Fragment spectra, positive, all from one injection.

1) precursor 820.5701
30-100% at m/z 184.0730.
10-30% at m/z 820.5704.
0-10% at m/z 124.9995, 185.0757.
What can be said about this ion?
Best ion formula, uncertain: C43H83NO11P+. Estimated probability 0.63. Retention 8.8 min.
Annotated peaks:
184.0730 C5H15NO4P+
820.5704 C43H83NO11P+ (precursor)

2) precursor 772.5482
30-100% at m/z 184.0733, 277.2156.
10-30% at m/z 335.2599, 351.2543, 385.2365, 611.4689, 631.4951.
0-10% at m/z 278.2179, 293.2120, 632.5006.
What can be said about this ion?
Probably PC 34:3;O, C42H78NO9P, as [M+H]+. Estimated probability 0.76. Retention 9.3 min.
Annotated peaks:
184.0733 C5H15NO4P+
277.2156 C18H29O2+
293.2120 C18H29O3+
335.2599 C24H33N+•
351.2543 C21H35O4+
385.2365 C24H33O4+
611.4689 C39H63O5+
631.4951 C39H67O6+
632.5006 C35H71NO6P+

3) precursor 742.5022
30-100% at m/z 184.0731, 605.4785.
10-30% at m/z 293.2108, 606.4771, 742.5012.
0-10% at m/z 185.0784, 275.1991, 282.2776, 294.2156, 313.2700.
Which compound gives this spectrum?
A weak lead: PC 32:4;O, C40H72NO9P, [M+H]+. Estimated probability 0.66. Retention 9.2 min.
Annotated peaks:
184.0731 C5H15NO4P+
293.2108 C18H29O3+
605.4785 C37H65O6+
606.4771 C37H67O4P+•
742.5012 C40H73NO9P+ (precursor)

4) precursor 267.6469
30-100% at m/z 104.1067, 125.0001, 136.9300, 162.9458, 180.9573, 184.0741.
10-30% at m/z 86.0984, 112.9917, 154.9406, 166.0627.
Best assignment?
Unassigned. Retention 7.0 min.

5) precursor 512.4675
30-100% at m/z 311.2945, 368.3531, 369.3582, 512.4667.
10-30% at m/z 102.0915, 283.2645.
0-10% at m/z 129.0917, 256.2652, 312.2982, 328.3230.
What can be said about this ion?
Best ion formula, uncertain: C31H62NO4+. Estimated probability 0.66. Retention 8.5 min.
Annotated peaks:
102.0915 C5H12NO+
129.0917 C7H13O2+
311.2945 C20H39O2+
368.3531 C23H46NO2+
512.4667 C31H62NO4+ (precursor)

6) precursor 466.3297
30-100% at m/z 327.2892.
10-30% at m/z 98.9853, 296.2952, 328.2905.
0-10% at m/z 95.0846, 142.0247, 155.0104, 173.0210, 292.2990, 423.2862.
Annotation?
Ion C23H49NO6P+, likely [M+H]+ of C23H48NO6P; structure open. Estimated probability 0.98. Retention 7.3 min.
Annotated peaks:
95.0846 C7H11+
155.0104 C3H8O5P+
173.0210 C3H10O6P+
292.2990 C20H38N+
296.2952 C19H38NO+
327.2892 C20H39O3+
423.2862 C21H44O6P+ (C2H5N lost)

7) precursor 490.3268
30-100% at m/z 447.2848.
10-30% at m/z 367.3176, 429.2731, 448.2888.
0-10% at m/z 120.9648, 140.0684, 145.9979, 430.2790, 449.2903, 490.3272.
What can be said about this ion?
Probably LPE O-18:0, C23H50NO6P, as [M+Na]+. Estimated probability 0.82. Retention 7.8 min.
Annotated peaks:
145.9979 C2H6NNaO3P+
367.3176 C21H44NaO3+
429.2731 C21H43NaO5P+ (C2H7NO lost)
447.2848 C21H45NaO6P+ (C2H5N lost)
490.3272 C23H50NNaO6P+ (precursor)

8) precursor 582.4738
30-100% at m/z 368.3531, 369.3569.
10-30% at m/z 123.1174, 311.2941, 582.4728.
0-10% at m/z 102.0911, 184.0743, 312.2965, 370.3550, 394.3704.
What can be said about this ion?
Low-mass fragments fit 123.1174 C9H15+, 102.0911 C5H12NO+. Retention 9.2 min.

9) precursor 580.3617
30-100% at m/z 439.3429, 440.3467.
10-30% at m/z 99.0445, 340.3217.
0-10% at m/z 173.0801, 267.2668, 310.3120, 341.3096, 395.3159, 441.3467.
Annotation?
A weak lead: PE 23:1;O, C28H54NO9P, [M+H]+. Estimated probability 0.84. Retention 8.0 min.
Annotated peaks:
99.0445 C5H7O2+
173.0801 C8H13O4+
340.3217 C21H42NO2+
395.3159 C24H43O4+
439.3429 C26H47O5+

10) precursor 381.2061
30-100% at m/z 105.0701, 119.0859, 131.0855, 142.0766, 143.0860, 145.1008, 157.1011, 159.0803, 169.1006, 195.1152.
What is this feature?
Best ion formula, uncertain: C24H29O4+. Estimated probability 0.82. Retention 7.3 min.
Annotated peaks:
105.0701 C8H9+
119.0859 C9H11+
131.0855 C10H11+
143.0860 C11H11+
145.1008 C11H13+
157.1011 C12H13+
159.0803 C11H11O+
169.1006 C13H13+
Candidates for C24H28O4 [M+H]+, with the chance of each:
norbixin, CC(C=CC=C(C)C=CC(=O)O)=CC=CC=C(C)C=CC=C(C)C=CC(=O)O, p=0.19
none of these, p=0.81

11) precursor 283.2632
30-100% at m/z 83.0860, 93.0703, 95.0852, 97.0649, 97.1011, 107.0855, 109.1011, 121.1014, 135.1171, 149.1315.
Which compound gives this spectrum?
Ion C18H35O2+, likely [M+H]+ of C18H34O2; structure open. Class: Fatty Acyls. Estimated probability 0.85. Retention 7.7 min.
Annotated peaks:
83.0860 C6H11+
93.0703 C7H9+
95.0852 C7H11+
97.0649 C6H9O+
97.1011 C7H13+
107.0855 C8H11+
109.1011 C8H13+
121.1014 C9H13+
135.1171 C10H15+

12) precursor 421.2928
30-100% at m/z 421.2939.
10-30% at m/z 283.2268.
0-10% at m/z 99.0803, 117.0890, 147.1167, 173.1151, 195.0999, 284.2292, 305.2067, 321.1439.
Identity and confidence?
Low-mass fragments fit 147.1167 C11H15+, 99.0803 C6H11O+. Retention 9.1 min.

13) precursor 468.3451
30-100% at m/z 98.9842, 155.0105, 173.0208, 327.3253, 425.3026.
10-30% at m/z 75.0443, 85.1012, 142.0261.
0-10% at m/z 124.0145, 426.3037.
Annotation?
A weak lead: LPE O-18:0, C23H50NO6P, [M+H]+. Estimated probability 0.51. Retention 7.8 min.
Annotated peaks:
75.0443 C3H7O2+
85.1012 C6H13+
98.9842 H4O4P+
142.0261 C2H9NO4P+
155.0105 C3H8O5P+
173.0208 C3H10O6P+
327.3253 C21H43O2+
425.3026 C21H46O6P+ (C2H5N lost)

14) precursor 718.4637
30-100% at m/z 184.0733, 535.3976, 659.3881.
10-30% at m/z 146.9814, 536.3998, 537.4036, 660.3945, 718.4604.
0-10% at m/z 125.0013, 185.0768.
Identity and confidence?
Tentatively CCCCCCCCCCCCCCCC(=O)OCC(COP(=O)(O)OCC[N+](C)(C)C)OC(=O)CCCCCCCC(OC)OC or a related isomer (C35H70NO10P, [M+Na]+). Class: Glycerophospholipids. Estimated probability 0.54. Retention 8.5 min.
Annotated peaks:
146.9814 C2H5NaO4P+
659.3881 C32H61NaO10P+ (C3H9N lost)
718.4604 C35H70NNaO10P+ (precursor)
Candidates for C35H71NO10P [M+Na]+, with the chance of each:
CCCCCCCCCCCCCCCC(=O)OCC(COP(=O)(O)OCC[N+](C)(C)C)OC(=O)CCCCCCCC(OC)OC, p=0.54
none of these, p=0.46

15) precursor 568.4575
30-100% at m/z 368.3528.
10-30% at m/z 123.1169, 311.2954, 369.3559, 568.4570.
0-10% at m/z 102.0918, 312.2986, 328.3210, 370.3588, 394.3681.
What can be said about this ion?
Ion C33H62NO6+, likely [M+H]+ of C33H61NO6; structure open. Estimated probability 0.85. Retention 8.6 min.
Annotated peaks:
102.0918 C5H12NO+
123.1169 C9H15+
311.2954 C20H39O2+
368.3528 C23H46NO2+
394.3681 C25H48NO2+
568.4570 C33H62NO6+ (precursor)
Candidates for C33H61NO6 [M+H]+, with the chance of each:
CCCCCCCCCCCCCCCCCC(=O)OCCN1C(C)(C)CC(OC(=O)CCC(=O)O)CC1(C)C (in silico), p=0.21
none of these, p=0.79

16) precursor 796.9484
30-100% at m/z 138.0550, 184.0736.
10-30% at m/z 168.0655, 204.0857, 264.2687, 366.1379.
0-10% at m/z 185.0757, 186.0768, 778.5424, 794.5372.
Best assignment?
Low-mass fragments fit 168.0655 C8H10NO3+, 138.0550 C7H8NO2+. Retention 9.0 min.

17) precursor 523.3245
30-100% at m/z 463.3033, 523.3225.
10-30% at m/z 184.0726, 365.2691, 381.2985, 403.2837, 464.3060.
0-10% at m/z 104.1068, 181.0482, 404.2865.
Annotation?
Precursor loses C2H4O2 to 463.3033. Low-mass fragments fit 104.1068 C5H14NO+. Retention 9.3 min.

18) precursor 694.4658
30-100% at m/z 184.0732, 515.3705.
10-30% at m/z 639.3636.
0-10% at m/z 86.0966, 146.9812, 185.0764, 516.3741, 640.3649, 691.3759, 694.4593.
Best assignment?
Probably PC 27:1;O2, C35H68NO10P, as [M+H]+. Estimated probability 0.76. Retention 8.3 min.
Annotated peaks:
86.0966 C5H12N+
184.0732 C5H15NO4P+
515.3705 C25H56O8P+
694.4593 C35H69NO10P+ (precursor)

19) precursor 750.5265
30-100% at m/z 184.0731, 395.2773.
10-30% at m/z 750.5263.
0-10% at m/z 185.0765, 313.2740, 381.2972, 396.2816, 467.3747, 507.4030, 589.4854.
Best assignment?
A weak lead: PC 31:1;O2, C39H77NO10P, [M]+. Estimated probability 0.59. Retention 9.0 min.
Annotated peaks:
184.0731 C5H15NO4P+
507.4030 C31H55O5+
750.5263 C39H77NO10P+ (precursor)

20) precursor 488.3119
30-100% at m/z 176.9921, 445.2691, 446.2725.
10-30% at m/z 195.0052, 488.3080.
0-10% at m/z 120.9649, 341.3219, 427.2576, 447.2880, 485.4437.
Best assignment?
Probably LPE O-18:1, C23H48NO6P, as [M+Na]+. Estimated probability 0.70. Retention 7.9 min.
Annotated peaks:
176.9921 C3H7NaO5P+
427.2576 C21H41NaO5P+ (C2H7NO lost)
445.2691 C21H43NaO6P+ (C2H5N lost)
447.2880 C23H44O6P+ (H4NNa lost)
488.3080 C23H48NNaO6P+ (precursor)

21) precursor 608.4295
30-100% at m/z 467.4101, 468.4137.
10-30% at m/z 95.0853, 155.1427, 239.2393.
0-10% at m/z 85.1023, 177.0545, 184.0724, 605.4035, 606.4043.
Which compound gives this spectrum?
Ion formula C31H63NO8P+; adduct and structure open. Class: Glycerophospholipids. A better scan would help confirm this. Estimated probability 0.98. Retention 9.4 min.
Annotated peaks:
95.0853 C7H11+
155.1427 C10H19O+
177.0545 C10H9O3+
184.0724 C5H15NO4P+
467.4101 C29H55O4+

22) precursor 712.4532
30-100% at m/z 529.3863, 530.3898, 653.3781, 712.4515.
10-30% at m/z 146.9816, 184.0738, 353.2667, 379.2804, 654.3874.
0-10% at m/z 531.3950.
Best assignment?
A weak lead: PC 28:2;O, C36H68NO9P, [M+Na]+. This ion alone may not settle the call. Estimated probability 0.65. Retention 8.5 min.
Annotated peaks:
146.9816 C2H5NaO4P+
353.2667 C19H38NaO4+
653.3781 C33H59NaO9P+ (C3H9N lost)
654.3874 C33H60NaO9P+•
712.4515 C36H68NNaO9P+ (precursor)

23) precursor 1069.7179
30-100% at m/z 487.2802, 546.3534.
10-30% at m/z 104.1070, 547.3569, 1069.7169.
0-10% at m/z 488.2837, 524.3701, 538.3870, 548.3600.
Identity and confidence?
Ion formula C52H108N2NaO14P2+; adduct and structure open. Much of the strong signal is not assigned to this ion. Retention 7.7 min.

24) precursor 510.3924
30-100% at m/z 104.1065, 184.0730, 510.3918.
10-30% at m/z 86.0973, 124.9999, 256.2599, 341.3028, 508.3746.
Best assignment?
Probably LPC O-18:0, C26H56NO6P, as [M+H]+. Estimated probability 0.76. Retention 7.9 min.
Annotated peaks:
86.0973 C5H12N+
104.1065 C5H14NO+
124.9999 C2H6O4P+
184.0730 C5H15NO4P+
510.3918 C26H57NO6P+ (precursor)

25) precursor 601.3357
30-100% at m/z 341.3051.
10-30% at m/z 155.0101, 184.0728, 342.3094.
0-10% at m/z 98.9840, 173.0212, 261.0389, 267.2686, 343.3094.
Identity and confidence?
Probably LPI 18:0, C27H53O12P, as [M+H]+. Estimated probability 0.78. Retention 7.5 min.
Annotated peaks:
98.9840 H4O4P+
155.0101 C3H8O5P+
184.0728 C9H12O4+•
341.3051 C21H41O3+

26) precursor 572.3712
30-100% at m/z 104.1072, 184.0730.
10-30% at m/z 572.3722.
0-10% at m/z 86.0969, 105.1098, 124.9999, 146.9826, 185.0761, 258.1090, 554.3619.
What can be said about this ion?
A weak lead: LPC 22:4, C30H54NO7P, [M+H]+. Estimated probability 0.53. Retention 7.3 min.
Annotated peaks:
104.1072 C5H14NO+
124.9999 C2H6O4P+
184.0730 C5H15NO4P+
554.3619 C30H53NO6P+ (H2O lost)
572.3722 C30H55NO7P+ (precursor)

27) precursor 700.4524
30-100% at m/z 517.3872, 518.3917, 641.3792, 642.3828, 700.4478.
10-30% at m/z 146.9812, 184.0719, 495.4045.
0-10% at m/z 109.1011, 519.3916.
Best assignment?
Ion C35H68NNaO9P+, likely [M+Na]+ of C35H68NO9P; structure open. Estimated probability 0.97. Retention 8.7 min.
Annotated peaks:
109.1011 C8H13+
146.9812 C2H5NaO4P+
495.4045 C30H55O5+
641.3792 C32H59NaO9P+ (C3H9N lost)
700.4478 C35H68NNaO9P+ (precursor)

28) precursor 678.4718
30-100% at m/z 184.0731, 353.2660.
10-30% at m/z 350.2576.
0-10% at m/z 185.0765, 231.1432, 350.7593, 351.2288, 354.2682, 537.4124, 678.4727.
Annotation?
Ion formula C35H69NO9P+; adduct and structure open. Retention 8.5 min.

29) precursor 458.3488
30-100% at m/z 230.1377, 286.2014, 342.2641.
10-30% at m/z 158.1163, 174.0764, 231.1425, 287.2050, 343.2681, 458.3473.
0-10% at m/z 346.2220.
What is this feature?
Low-mass fragments fit 174.0764 C7H12NO4+. Retention 7.5 min.

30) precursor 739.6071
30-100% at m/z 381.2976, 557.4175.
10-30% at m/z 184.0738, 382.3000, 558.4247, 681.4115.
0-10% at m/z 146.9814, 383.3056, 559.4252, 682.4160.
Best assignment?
Best ion formula, uncertain: C42H84NaO8+. A better scan would help confirm this. Estimated probability 0.86. Retention 9.1 min.
Annotated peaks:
184.0738 C9H12O4+•
381.2976 C21H42NaO4+

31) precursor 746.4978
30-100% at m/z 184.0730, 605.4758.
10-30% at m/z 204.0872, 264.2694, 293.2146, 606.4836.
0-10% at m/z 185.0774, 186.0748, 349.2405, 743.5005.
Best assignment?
Best ion formula, uncertain: C39H73NO10P+. Class: Glycerophospholipids. Estimated probability 0.84. Retention 9.2 min.
Annotated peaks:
184.0730 C5H15NO4P+
204.0872 C8H14NO5+
264.2694 C18H34N+
293.2146 C21H27N+•
605.4758 C37H65O6+
606.4836 C33H69NO6P+

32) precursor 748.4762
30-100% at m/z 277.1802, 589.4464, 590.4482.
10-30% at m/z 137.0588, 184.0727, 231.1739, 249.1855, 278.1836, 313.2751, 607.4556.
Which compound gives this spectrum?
Best ion formula, uncertain: C38H71NO11P+. Estimated probability 0.59. Retention 8.4 min.
Annotated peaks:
137.0588 C8H9O2+
184.0727 C5H15NO4P+
231.1739 C16H23O+
249.1855 C16H25O2+
277.1802 C17H25O3+
589.4464 C36H61O6+
607.4556 C36H63O7+

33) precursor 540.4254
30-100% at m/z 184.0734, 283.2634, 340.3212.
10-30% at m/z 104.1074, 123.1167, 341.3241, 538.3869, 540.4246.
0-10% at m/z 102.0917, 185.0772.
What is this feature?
Low-mass fragments fit 123.1167 C9H15+, 104.1074 C5H14NO+, 102.0917 C5H12NO+. Possible markers: 104.1074 (choline). Retention 8.0 min.

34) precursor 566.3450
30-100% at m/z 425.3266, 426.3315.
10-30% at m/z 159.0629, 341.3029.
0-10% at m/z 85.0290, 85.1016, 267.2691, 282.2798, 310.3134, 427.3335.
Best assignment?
Best ion formula, uncertain: C27H53NO9P+. This spectrum alone may not be enough to confirm it. Estimated probability 0.62. Retention 7.9 min.
Annotated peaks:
85.0290 C4H5O2+
85.1016 C6H13+
267.2691 C18H35O+
282.2798 C18H36NO+
425.3266 C25H45O5+

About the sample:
Source given for the study: food metagenome
Mass spectrometer: maXis
Preparation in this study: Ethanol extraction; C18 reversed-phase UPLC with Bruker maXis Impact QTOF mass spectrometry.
Method: C18 RP-UPLC, Bruker maXis Impact QTOF
Material: food
Extract: ethanol
Title: ONR - Human Diet - QTOF
Accession: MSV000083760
